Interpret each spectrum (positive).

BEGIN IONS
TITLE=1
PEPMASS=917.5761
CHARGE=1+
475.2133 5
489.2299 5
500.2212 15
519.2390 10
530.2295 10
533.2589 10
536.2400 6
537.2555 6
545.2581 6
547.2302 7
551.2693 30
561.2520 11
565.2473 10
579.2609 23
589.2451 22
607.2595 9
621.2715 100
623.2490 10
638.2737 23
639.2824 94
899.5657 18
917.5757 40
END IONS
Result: Ion formula probably C56H77N4O7+. (p = 0.53). Retention time: 10.6 min.
Peak formulas, by exact mass: m/z 530.2295 C30H32N3O6+; m/z 533.2589 C35H35NO4+•; m/z 536.2400 C29H34N3O7+; m/z 551.2693 C35H37NO5+•; m/z 561.2520 C34H33N4O4+; m/z 565.2473 C33H33N4O5+; m/z 579.2609 C34H35N4O5+; m/z 589.2451 C35H33N4O5+; m/z 621.2715 C36H37N4O6+; m/z 623.2490 C35H35N4O7+; m/z 638.2737 C36H38N4O7+•; m/z 639.2824 C36H39N4O7+; m/z 899.5657 C56H75N4O6+ (loss of H2O); m/z 917.5757 C56H77N4O7+ (precursor)

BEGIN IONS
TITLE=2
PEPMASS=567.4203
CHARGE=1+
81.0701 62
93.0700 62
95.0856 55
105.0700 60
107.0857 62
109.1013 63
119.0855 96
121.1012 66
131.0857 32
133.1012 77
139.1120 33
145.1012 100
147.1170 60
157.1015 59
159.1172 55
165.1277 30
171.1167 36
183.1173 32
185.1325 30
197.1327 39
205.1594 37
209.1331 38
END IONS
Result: Likely formula C40H54O2 ([M+H]+, ion C40H55O2+). (p = 0.84). Retention time: 10.7 min.
Peak formulas, by exact mass: m/z 81.0701 C6H9+; m/z 93.0700 C7H9+; m/z 95.0856 C7H11+; m/z 105.0700 C8H9+; m/z 107.0857 C8H11+; m/z 109.1013 C8H13+; m/z 119.0855 C9H11+; m/z 121.1012 C9H13+; m/z 131.0857 C10H11+; m/z 133.1012 C10H13+; m/z 139.1120 C9H15O+; m/z 145.1012 C11H13+; m/z 147.1170 C11H15+; m/z 157.1015 C12H13+; m/z 159.1172 C12H15+; m/z 165.1277 C11H17O+; m/z 171.1167 C13H15+; m/z 183.1173 C14H15+; m/z 185.1325 C14H17+; m/z 197.1327 C15H17+; m/z 205.1594 C14H21O+; m/z 209.1331 C16H17+

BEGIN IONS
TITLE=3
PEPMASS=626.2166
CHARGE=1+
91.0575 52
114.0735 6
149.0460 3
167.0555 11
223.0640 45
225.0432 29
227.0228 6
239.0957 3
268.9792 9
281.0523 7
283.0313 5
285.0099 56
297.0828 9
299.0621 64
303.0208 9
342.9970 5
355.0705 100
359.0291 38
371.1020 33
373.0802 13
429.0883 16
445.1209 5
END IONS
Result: Reads as siloxane background ion. (p = 0.95). Retention time: 10.6 min.

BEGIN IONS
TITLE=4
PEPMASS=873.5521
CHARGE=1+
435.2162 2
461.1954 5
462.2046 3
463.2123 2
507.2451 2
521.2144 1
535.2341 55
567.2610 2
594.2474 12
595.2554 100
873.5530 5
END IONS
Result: Likely formula C54H72N4O6 ([M+H]+, ion C54H73N4O6+). Likely class: Tetrapyrroles and derivatives. (p = 0.83). Retention time: 10.8 min.
Candidates for C54H72N4O6 [M+H]+, with the chance of each: 30% CCC1=C(C)c2cc3[nH]c(cc4nc(c5c6[nH]c(cc1n2)c(C)c6C(=O)C5C(=O)OC)C(CCC(=O)OCC=C(C)CCCC(C)CCCC(C)CCCC(C)C)C4C)c(C)c3C=O; 5% C=CC1=C(C)C2=NC1=CC1=NC(=CC3=C(C)C4=C(O)C(O)(C(=O)OC)C(=C5NC(=C2)CC5CCC(=O)OCC=C(C)CCCC(C)CCCC(C)CCCC(C)C)C4=N3)C(CC)=C1C; 65% not listed
Peak formulas, by exact mass: m/z 461.1954 C28H29O6+; m/z 535.2341 C32H31N4O4+; m/z 594.2474 C34H34N4O6+•; m/z 595.2554 C34H35N4O6+; m/z 873.5530 C54H73N4O6+ (precursor)

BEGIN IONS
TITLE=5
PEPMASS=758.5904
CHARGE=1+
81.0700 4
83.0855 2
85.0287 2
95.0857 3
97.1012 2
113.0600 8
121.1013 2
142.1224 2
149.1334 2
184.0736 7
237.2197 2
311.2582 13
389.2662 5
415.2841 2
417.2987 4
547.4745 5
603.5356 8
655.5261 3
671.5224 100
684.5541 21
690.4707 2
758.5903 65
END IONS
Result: Ion formula probably C46H80NO7+. This scan alone may not settle the call. (p = 0.70). Retention time: 10.4 min.
Peak formulas, by exact mass: m/z 113.0600 C6H9O2+; m/z 311.2582 C19H35O3+; m/z 417.2987 C26H41O4+; m/z 547.4745 C35H63O4+; m/z 603.5356 C39H71O4+; m/z 671.5224 C42H71O6+ (loss of C4H9NO); m/z 684.5541 C43H74NO5+ (loss of C3H6O2); m/z 758.5903 C46H80NO7+ (precursor)

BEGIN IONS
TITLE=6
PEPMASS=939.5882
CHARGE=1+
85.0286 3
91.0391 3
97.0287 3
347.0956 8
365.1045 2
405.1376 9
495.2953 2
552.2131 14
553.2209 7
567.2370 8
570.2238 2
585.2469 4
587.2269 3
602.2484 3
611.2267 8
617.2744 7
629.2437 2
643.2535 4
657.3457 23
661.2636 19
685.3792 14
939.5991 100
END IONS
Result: By mass alone: 97.0287 C5H5O2+, 91.0391 C3H7O3+, 85.0286 C4H5O2+. Formula: undetermined. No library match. Retention time: 10.3 min.

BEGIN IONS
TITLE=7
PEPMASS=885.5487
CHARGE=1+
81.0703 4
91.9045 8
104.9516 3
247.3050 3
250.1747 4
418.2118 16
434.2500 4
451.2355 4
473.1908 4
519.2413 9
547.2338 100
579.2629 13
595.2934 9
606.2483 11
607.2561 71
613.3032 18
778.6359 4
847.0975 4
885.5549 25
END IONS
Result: Tentatively Pheophytin-b, C=Cc1c(C)c2cc3nc(c4c5[nH]c(cc6nc(cc1[nH]2)C(C=O)=C6CC)c(C)c5C(=O)C4C(=O)OC)C(CCC(=O)OCC=C(C)CCCC(C)CCCC(C)CCCC(C)C)C3C or a related isomer (C55H72N4O6, [M+H]+). (p = 0.51). Retention time: 10.6 min.
Candidates for C55H72N4O6 [M+H]+, with the chance of each: 37% Pheophytin-b, C=Cc1c(C)c2cc3nc(c4c5[nH]c(cc6nc(cc1[nH]2)C(C=O)=C6CC)c(C)c5C(=O)C4C(=O)OC)C(CCC(=O)OCC=C(C)CCCC(C)CCCC(C)CCCC(C)C)C3C; 63% not listed
Peak formulas, by exact mass: m/z 418.2118 C25H28N3O3+; m/z 547.2338 C33H31N4O4+; m/z 579.2629 C34H35N4O5+; m/z 606.2483 C35H34N4O6+•; m/z 607.2561 C35H35N4O6+; m/z 613.3032 C35H41N4O6+; m/z 885.5549 C55H73N4O6+ (precursor)

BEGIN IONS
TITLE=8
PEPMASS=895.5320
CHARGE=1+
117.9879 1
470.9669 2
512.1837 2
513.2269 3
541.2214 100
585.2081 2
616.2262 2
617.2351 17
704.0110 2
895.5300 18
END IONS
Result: Likely formula C54H72N4O6 ([M+Na]+, ion C54H72N4NaO6+). Likely class: Tetrapyrroles and derivatives. This ion alone may not settle the call. (p = 0.74). Retention time: 10.8 min.
Peak formulas, by exact mass: m/z 541.2214 C32H30N4NaO3+; m/z 617.2351 C34H34N4NaO6+; m/z 895.5300 C54H72N4NaO6+ (precursor)

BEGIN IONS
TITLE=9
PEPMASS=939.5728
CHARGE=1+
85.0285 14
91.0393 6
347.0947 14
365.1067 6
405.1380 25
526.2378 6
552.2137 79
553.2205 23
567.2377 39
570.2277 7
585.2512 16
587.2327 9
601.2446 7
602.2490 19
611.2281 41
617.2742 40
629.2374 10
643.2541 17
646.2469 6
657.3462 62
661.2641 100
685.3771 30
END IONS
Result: By mass alone: 91.0393 C3H7O3+, 85.0285 C4H5O2+. Formula: undetermined. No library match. Retention time: 10.3 min.

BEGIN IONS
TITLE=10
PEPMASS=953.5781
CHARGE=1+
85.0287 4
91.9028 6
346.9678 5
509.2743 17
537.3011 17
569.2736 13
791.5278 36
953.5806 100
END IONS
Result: Precursor loses C6H10O5 to 791.5278. By mass alone: 85.0287 C4H5O2+. Formula: undetermined. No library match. Retention time: 10.4 min.

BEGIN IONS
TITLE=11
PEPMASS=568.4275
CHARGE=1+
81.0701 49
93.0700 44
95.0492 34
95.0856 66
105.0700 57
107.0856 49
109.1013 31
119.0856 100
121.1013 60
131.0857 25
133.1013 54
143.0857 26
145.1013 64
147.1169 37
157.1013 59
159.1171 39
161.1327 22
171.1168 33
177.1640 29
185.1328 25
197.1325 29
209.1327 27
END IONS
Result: By mass alone: 171.1168 C13H15+, 161.1327 C12H17+, 159.1171 C12H15+, 157.1013 C12H13+, 147.1169 C11H15+, 145.1013 C11H13+, 143.0857 C11H11+, 133.1013 C10H13+, 131.0857 C10H11+, 121.1013 C9H13+, 119.0856 C9H11+, 109.1013 C8H13+, 107.0856 C8H11+, 105.0700 C8H9+, 95.0856 C7H11+, 95.0492 C6H7O+, 93.0700 C7H9+, 81.0701 C6H9+. Candidate ion formulas, none certain: C38H54N3O+ 0.16. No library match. Retention time: 10.5 min.

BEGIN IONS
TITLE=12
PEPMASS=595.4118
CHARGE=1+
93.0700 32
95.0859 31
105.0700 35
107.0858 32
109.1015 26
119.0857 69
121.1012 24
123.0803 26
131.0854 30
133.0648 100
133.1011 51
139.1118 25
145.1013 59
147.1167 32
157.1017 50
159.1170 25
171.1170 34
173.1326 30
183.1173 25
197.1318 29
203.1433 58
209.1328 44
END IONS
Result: Ion formula probably C41H55O3+. (p = 0.58). Retention time: 10.1 min.
Peak formulas, by exact mass: m/z 93.0700 C7H9+; m/z 95.0859 C7H11+; m/z 105.0700 C8H9+; m/z 107.0858 C8H11+; m/z 109.1015 C8H13+; m/z 119.0857 C9H11+; m/z 121.1012 C9H13+; m/z 123.0803 C8H11O+; m/z 131.0854 C10H11+; m/z 133.0648 C9H9O+; m/z 133.1011 C10H13+; m/z 139.1118 C9H15O+; m/z 145.1013 C11H13+; m/z 147.1167 C11H15+; m/z 157.1017 C12H13+; m/z 159.1170 C12H15+; m/z 171.1170 C13H15+; m/z 173.1326 C13H17+; m/z 183.1173 C14H15+; m/z 197.1318 C15H17+; m/z 203.1433 C14H19O+; m/z 209.1328 C16H17+

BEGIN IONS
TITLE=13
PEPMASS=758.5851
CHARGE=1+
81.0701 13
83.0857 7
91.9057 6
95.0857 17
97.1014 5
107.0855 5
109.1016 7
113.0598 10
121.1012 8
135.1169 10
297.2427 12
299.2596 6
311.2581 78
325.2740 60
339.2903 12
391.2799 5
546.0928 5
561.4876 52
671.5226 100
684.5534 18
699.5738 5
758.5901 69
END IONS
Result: By mass alone: 135.1169 C10H15+, 121.1012 C9H13+, 113.0598 C6H9O2+, 109.1016 C8H13+, 107.0855 C8H11+, 97.1014 C7H13+, 95.0857 C7H11+, 83.0857 C6H11+, 81.0701 C6H9+. Formula: undetermined. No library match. Retention time: 10.8 min.

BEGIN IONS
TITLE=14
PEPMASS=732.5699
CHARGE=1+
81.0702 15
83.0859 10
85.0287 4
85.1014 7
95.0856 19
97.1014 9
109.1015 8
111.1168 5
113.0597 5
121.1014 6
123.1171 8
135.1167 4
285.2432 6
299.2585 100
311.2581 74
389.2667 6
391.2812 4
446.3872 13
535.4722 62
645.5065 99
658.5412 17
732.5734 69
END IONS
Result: By mass alone: 123.1171 C9H15+, 121.1014 C9H13+, 113.0597 C6H9O2+, 109.1015 C8H13+, 97.1014 C7H13+, 95.0856 C7H11+, 85.1014 C6H13+, 83.0859 C6H11+, 81.0702 C6H9+. Candidate ion formulas, none certain: C44H79NO5P+ 0.24. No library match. Retention time: 10.7 min.

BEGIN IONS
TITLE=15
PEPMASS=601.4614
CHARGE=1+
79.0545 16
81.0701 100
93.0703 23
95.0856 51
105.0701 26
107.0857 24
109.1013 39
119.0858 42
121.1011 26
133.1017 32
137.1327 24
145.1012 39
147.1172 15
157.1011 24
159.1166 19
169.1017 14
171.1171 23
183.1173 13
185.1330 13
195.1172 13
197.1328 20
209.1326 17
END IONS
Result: Candidate ion formulas, none certain: C41H61O3+ 0.68. If right, neutral C41H60O3, [M+H]+. Under C41H61O3+: assigned ions: 209.1326 C16H17+, 197.1328 C15H17+, 195.1172 C15H15+, 185.1330 C14H17+, 183.1173 C14H15+, 171.1171 C13H15+, 169.1017 C13H13+, 159.1166 C12H15+, 157.1011 C12H13+, 147.1172 C11H15+, 145.1012 C11H13+, 137.1327 C10H17+, 133.1017 C10H13+, 121.1011 C9H13+, 119.0858 C9H11+, 109.1013 C8H13+, 107.0857 C8H11+, 105.0701 C8H9+, 95.0856 C7H11+, 93.0703 C7H9+, 81.0701 C6H9+, 79.0545 C6H7+. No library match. Retention time: 10.1 min.

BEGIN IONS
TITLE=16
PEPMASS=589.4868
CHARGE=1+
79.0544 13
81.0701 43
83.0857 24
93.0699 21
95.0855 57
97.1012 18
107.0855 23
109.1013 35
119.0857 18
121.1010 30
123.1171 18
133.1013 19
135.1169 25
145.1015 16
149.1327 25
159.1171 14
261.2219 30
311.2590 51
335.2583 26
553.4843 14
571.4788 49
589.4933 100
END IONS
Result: By mass alone: 159.1171 C12H15+, 149.1327 C11H17+, 145.1015 C11H13+, 135.1169 C10H15+, 133.1013 C10H13+, 123.1171 C9H15+, 121.1010 C9H13+, 119.0857 C9H11+, 109.1013 C8H13+, 107.0855 C8H11+, 97.1012 C7H13+, 95.0855 C7H11+, 93.0699 C7H9+, 83.0857 C6H11+, 81.0701 C6H9+, 79.0544 C6H7+. Formula: undetermined. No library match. Retention time: 10.1 min.

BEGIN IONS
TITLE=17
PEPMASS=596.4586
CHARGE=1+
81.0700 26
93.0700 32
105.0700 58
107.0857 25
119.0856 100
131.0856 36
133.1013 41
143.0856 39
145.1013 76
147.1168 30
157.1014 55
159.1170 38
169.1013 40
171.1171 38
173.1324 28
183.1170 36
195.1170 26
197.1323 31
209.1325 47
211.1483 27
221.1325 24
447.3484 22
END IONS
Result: By mass alone: 173.1324 C13H17+, 171.1171 C13H15+, 169.1013 C13H13+, 159.1170 C12H15+, 157.1014 C12H13+, 147.1168 C11H15+, 145.1013 C11H13+, 143.0856 C11H11+, 133.1013 C10H13+, 131.0856 C10H11+, 119.0856 C9H11+, 107.0857 C8H11+, 105.0700 C8H9+, 93.0700 C7H9+, 81.0700 C6H9+. Candidate ion formulas, none certain: C40H58N3O+ 0.26. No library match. Retention time: 10.9 min.

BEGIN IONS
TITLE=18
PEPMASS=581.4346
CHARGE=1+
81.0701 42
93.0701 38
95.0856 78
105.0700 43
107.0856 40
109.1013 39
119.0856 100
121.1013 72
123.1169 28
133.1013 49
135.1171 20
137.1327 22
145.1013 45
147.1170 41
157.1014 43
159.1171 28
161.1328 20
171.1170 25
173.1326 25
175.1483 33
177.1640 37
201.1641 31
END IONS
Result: Likely formula C41H56O2 ([M+H]+, ion C41H57O2+). (p = 0.72). Retention time: 10.6 min.
Peak formulas, by exact mass: m/z 81.0701 C6H9+; m/z 93.0701 C7H9+; m/z 95.0856 C7H11+; m/z 105.0700 C8H9+; m/z 107.0856 C8H11+; m/z 109.1013 C8H13+; m/z 119.0856 C9H11+; m/z 121.1013 C9H13+; m/z 123.1169 C9H15+; m/z 133.1013 C10H13+; m/z 135.1171 C10H15+; m/z 137.1327 C10H17+; m/z 145.1013 C11H13+; m/z 147.1170 C11H15+; m/z 157.1014 C12H13+; m/z 159.1171 C12H15+; m/z 161.1328 C12H17+; m/z 171.1170 C13H15+; m/z 173.1326 C13H17+; m/z 175.1483 C13H19+; m/z 177.1640 C13H21+; m/z 201.1641 C15H21+

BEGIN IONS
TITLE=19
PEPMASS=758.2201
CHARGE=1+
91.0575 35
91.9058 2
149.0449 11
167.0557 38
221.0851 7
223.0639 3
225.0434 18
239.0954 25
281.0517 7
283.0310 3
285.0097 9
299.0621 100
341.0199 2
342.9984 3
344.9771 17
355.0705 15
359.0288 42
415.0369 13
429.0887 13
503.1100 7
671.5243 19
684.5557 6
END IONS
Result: Reads as siloxane background ion. (p = 0.95). Retention time: 10.6 min.

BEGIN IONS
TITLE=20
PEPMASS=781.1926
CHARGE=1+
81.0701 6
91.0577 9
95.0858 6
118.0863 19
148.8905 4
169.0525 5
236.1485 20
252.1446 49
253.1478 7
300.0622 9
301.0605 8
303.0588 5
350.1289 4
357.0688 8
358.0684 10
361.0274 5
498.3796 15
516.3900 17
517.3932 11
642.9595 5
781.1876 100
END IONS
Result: By mass alone: 118.0863 C5H12NO2+, 95.0858 C7H11+, 81.0701 C6H9+. Formula: undetermined. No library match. Retention time: 10.3 min.

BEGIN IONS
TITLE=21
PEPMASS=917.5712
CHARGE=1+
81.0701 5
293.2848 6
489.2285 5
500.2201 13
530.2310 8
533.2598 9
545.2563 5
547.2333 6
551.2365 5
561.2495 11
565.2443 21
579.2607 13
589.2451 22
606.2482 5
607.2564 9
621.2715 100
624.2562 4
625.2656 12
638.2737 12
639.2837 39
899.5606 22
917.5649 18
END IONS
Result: Precursor loses H2O to 899.5606. By mass alone: 81.0701 C6H9+. Formula: undetermined. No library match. Retention time: 10.0 min.

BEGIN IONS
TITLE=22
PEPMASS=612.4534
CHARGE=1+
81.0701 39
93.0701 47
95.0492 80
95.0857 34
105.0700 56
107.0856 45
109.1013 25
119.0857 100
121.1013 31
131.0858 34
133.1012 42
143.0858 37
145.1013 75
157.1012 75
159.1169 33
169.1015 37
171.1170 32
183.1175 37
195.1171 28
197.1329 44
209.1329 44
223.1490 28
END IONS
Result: By mass alone: 171.1170 C13H15+, 169.1015 C13H13+, 159.1169 C12H15+, 157.1012 C12H13+, 145.1013 C11H13+, 143.0858 C11H11+, 133.1012 C10H13+, 131.0858 C10H11+, 121.1013 C9H13+, 119.0857 C9H11+, 109.1013 C8H13+, 107.0856 C8H11+, 105.0700 C8H9+, 95.0857 C7H11+, 95.0492 C6H7O+, 93.0701 C7H9+, 81.0701 C6H9+. Formula: undetermined. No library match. Retention time: 10.1 min.

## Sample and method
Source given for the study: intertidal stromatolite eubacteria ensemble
MS platform: Q Exactive
Preparation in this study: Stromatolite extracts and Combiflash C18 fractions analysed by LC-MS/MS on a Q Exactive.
Setting: intertidal pool
Flag: 10
Material: stromatolite
Title: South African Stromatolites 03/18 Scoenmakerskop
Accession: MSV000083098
